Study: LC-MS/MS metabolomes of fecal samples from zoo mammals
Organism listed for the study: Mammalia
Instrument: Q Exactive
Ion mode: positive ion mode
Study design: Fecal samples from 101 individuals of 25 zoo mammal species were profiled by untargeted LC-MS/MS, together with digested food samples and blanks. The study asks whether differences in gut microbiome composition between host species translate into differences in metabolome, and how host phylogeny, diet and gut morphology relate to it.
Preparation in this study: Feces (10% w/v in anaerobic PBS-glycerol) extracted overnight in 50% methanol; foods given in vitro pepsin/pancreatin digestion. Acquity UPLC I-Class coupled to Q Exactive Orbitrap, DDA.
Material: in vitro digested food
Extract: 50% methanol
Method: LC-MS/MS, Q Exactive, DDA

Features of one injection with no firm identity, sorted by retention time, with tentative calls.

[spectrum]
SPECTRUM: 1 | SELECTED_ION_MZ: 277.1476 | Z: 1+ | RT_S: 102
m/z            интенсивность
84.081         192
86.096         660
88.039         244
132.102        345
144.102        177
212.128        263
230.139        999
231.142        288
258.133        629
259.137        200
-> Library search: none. No confident formula. Small ions: 86.096 C5H12N+, 84.081 C5H10N+.

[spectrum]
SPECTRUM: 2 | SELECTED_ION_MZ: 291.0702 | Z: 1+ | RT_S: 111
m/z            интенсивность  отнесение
72.081         147            C4H10N+
86.096         293
118.086        75
129.102        50
145.061        63             C5H9N2O3+
157.133        58
159.028        999            C5H4N4NaO+
177.087        79
187.144        48
226.119        48
-> Ion formula probably C10H12N4NaO5+. Estimated probability 0.66.
Structure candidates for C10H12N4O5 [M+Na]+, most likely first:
Inosine, O=c1nc[nH]c2c1ncn2C1OC(CO)C(O)C1O (0.26)
not listed (0.74)

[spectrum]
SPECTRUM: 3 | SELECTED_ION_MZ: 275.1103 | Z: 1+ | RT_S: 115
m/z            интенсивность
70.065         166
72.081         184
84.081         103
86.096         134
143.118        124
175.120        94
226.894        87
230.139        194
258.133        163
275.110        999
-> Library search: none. No confident formula. Small ions: 143.118 C7H15N2O+, 86.096 C5H12N+, 84.081 C5H10N+, 72.081 C4H10N+, 70.065 C4H8N+.
